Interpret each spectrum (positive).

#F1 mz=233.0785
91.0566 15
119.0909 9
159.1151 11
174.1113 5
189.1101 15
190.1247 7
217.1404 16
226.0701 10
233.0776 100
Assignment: Best ion formula, uncertain: C11H14NaO4+. This scan alone may not settle the call. RT 4.3 min.

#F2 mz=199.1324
83.0895 13
91.0558 12
93.0715 19
97.1004 41 C7H13+
107.0831 33
125.0964 100 C8H13O+ (loss of C3H6O2)
126.0963 15
135.0756 18
153.0906 38 C9H13O2+ (loss of C2H6O)
154.0935 12
171.1030 38
171.1370 52 C10H19O2+ (loss of CO)
181.1261 17
189.1146 20
Assignment: Ion formula C11H19O3+; adduct and structure open. This scan alone may not settle the call. Confidence 0.97. RT 4.3 min.

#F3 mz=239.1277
105.0328 11 C7H5O+
117.0881 6
163.0762 100 C10H11O2+ (loss of C3H8O2)
164.0791 11
239.1310 10
Assignment: C13H19O4+; most likely C13H18O4 as [M+H]+. No structure assigned. Class: Benzene and substituted derivatives. This scan alone may not settle the call. Confidence 0.84. RT 4.1 min.
Structure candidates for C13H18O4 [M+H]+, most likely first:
- 1-(2-hydroxypropoxy)propan-2-yl benzoate, CC(O)COCC(C)OC(=O)c1ccccc1: 0.29
- 1-(1-hydroxypropan-2-yloxy)propan-2-yl benzoate, CC(CO)OCC(C)OC(=O)c1ccccc1: 0.06
- something else: 0.65

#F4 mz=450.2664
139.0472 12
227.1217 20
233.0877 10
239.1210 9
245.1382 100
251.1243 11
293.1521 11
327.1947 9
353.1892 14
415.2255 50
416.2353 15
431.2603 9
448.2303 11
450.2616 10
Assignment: Ion formula C21H40NO9+; adduct and structure open. This scan alone may not settle the call. RT 4.3 min.

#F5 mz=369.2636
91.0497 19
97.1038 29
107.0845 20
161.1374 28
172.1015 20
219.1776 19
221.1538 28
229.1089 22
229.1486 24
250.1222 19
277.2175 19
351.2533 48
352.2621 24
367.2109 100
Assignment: Best ion formula, uncertain: C21H37O5+. This scan alone may not settle the call. Much of the strong signal is not assigned to this ion. RT 4.0 min.

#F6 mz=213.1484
91.0531 7 C7H7+
93.0690 23 C7H9+
95.0853 11 C7H11+
97.0652 13 C6H9O+
107.0815 8
111.0799 15 C7H11O+
135.1163 7 C10H15+ (loss of C2H6O3)
139.1093 6
149.1323 23 C11H17+ (loss of CH2O2 + H2O)
159.1205 18
177.1256 10
195.1368 100 C12H19O2+ (loss of H2O)
196.1390 7
213.1478 33 C12H21O3+ precursor
Assignment: C12H21O3+; most likely C12H20O3 as [M+H]+. No structure assigned. Confidence 0.81. RT 4.2 min.
Structure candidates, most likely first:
- Dodecanedioic acid, O=C(O)CCCCCCCCCCC(=O)O as [M+H-H2O]+: 0.17
- oxacyclotridecane-2,9-dione, O=C1CCCCCCC(=O)OCCCC1 as [M+H]+: 0.05
- something else: 0.78

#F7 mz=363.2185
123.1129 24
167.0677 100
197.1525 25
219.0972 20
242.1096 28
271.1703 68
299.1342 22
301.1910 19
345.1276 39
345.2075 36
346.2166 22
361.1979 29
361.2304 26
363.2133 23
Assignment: Best ion formula, uncertain: C21H31O5+. This scan alone may not settle the call. Much of the strong signal is not assigned to this ion. RT 4.2 min.

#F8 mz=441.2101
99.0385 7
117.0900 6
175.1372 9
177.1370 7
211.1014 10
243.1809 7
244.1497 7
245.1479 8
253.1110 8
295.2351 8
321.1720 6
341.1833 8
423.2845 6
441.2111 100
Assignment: Ion formula C20H34NaO9+; adduct and structure open. This ion alone may not settle the call. RT 4.1 min.

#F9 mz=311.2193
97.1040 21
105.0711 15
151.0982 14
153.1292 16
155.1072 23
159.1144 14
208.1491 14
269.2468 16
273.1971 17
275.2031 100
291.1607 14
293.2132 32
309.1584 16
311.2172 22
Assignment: Ion formula C18H31O4+; adduct and structure open. This scan alone may not settle the call. RT 4.0 min.

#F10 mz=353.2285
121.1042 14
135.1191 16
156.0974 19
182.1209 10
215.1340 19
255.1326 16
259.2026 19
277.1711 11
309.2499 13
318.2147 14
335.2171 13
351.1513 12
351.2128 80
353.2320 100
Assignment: Best ion formula, uncertain: C20H33O5+. This scan alone may not settle the call. Much of the strong signal is not assigned to this ion. RT 4.2 min.

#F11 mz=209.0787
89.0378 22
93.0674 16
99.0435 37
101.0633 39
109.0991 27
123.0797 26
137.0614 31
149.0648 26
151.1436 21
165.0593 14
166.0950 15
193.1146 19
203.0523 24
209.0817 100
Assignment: Best ion formula, uncertain: C11H13O4+. This scan alone may not settle the call. Much of the strong signal is not assigned to this ion. RT 4.1 min.

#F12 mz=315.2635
212.1999 100 C13H26NO+
213.2030 13
315.2634 29 C17H35N2O3+ precursor
Assignment: Tentatively 2-[3-(decanoylamino)propyl-dimethylazaniumyl]acetate, CCCCCCCCCC(=O)NCCC[N+](C)(C)CC(=O)[O-] (C17H34N2O3, [M+H]+). Confidence 0.54. RT 4.0 min.
Structure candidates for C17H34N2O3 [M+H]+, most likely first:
- 2-[3-(decanoylamino)propyl-dimethylazaniumyl]acetate, CCCCCCCCCC(=O)NCCC[N+](C)(C)CC(=O)[O-]: 0.54
- something else: 0.46

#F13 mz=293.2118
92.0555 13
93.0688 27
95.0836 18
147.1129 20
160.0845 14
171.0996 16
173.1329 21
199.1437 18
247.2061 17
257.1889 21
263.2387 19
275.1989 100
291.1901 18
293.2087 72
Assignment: C18H29O3+; most likely C18H28O3 as [M+H]+. No structure assigned. RT 4.0 min.

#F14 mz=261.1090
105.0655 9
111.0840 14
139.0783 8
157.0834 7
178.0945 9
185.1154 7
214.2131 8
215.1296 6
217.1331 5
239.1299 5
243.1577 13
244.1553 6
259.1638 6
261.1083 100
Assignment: Best ion formula, uncertain: C13H18NaO4+. This scan alone may not settle the call. RT 4.4 min.

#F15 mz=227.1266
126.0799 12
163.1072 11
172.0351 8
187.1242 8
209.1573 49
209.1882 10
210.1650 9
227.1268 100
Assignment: Best ion formula, uncertain: C12H19O4+. This ion alone may not settle the call. RT 4.3 min.

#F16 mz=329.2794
226.2168 100 C14H28NO+
227.2193 20
329.2791 40 C18H37N2O3+ precursor
Assignment: C18H37N2O3+; most likely C18H36N2O3 as [M+H]+. No structure assigned. This scan alone may not settle the call. Confidence 0.75. RT 4.3 min.

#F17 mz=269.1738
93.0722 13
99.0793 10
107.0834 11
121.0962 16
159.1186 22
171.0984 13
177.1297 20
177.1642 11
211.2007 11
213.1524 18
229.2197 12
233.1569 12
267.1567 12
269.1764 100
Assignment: Ion formula C15H25O4+; adduct and structure open. RT 4.0 min.

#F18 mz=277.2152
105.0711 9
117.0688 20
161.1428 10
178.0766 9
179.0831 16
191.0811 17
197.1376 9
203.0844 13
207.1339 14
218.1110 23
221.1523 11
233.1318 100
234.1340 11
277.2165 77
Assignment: Best ion formula, uncertain: C18H29O2+. Much of the strong signal is not assigned to this ion. RT 4.2 min.

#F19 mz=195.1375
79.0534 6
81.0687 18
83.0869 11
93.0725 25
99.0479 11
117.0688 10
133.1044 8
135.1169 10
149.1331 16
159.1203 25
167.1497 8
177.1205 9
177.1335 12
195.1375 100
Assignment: Ion formula C12H19O2+; adduct and structure open. RT 4.2 min.

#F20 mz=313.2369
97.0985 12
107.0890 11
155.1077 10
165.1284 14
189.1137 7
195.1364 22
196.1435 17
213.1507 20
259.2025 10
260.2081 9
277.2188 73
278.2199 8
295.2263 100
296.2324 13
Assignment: Ion formula C18H33O4+; adduct and structure open. This scan alone may not settle the call. RT 4.2 min.

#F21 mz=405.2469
143.1062 11 C8H15O2+
163.1155 10
164.0820 10
171.1021 15 C9H15O3+
189.1144 9
217.1426 100 C11H21O4+
218.1438 10
227.1272 32 C12H19O4+
245.1382 96 C12H21O5+
246.1474 13
368.2537 14
369.2223 26
387.2360 99 C20H35O7+ (loss of H2O)
388.2441 34
Assignment: Best ion formula, uncertain: C20H37O8+. RT 4.1 min.

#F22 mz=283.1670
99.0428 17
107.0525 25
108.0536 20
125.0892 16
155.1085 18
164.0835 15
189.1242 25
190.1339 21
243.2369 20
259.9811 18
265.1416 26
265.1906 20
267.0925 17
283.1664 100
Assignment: Best ion formula, uncertain: C19H23O2+. This scan alone may not settle the call. Much of the strong signal is not assigned to this ion. RT 4.4 min.

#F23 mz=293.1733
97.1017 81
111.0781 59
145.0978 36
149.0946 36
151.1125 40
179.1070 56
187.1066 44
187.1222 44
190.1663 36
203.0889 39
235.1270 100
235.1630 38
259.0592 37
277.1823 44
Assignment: Best ion formula, uncertain: C17H25O4+. This scan alone may not settle the call. Much of the strong signal is not assigned to this ion. RT 4.4 min.

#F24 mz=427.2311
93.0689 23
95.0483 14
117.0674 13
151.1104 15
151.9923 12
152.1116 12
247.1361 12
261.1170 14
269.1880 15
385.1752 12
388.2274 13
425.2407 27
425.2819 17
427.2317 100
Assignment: Ion formula C20H36NaO8+; adduct and structure open. This ion alone may not settle the call. RT 4.2 min.

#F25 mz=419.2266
133.0656 19 C9H9O+
139.0752 19 C8H11O2+
164.1506 14
167.0695 16 C9H11O3+
181.0509 21
197.1189 15
213.1108 37 C11H17O4+
227.1262 23 C12H19O4+
245.1409 30
261.1140 15
287.0668 15
383.2053 25 C20H31O7+ (loss of 2 H2O)
401.2162 100 C20H33O8+ (loss of H2O)
402.2177 21
Assignment: Best ion formula, uncertain: C20H35O9+. RT 4.1 min.

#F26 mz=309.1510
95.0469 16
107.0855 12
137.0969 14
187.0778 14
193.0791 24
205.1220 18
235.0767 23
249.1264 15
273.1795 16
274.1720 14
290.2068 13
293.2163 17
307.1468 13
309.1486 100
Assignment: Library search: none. No confident formula. Low-mass fragments fit 137.0969 C9H13O+, 107.0855 C8H11+. RT 3.9 min.

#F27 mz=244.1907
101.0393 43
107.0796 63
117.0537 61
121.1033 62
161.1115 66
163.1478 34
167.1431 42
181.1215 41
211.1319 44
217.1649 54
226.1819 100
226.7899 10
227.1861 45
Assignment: Best ion formula, uncertain: C13H26NO3+. RT 4.1 min.

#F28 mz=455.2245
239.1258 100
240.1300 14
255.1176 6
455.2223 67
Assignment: Best ion formula, uncertain: C21H36NaO9+. RT 4.3 min.

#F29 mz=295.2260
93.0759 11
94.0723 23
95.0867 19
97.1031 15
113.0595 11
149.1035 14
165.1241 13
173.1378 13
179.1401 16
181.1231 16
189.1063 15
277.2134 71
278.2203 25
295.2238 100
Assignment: Ion formula C18H31O3+; adduct and structure open. RT 4.2 min.

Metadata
Organism or sample type: Homo sapiens
Mass spectrometer: maXis
Preparation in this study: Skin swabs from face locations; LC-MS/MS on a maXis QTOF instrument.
Run details: material: facial skin swab; treatment: Colgate facial cleanser; time: day 1, 24 hours after first use
Study: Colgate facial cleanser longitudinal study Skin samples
Tags: Facial cleanser, skin, temporal
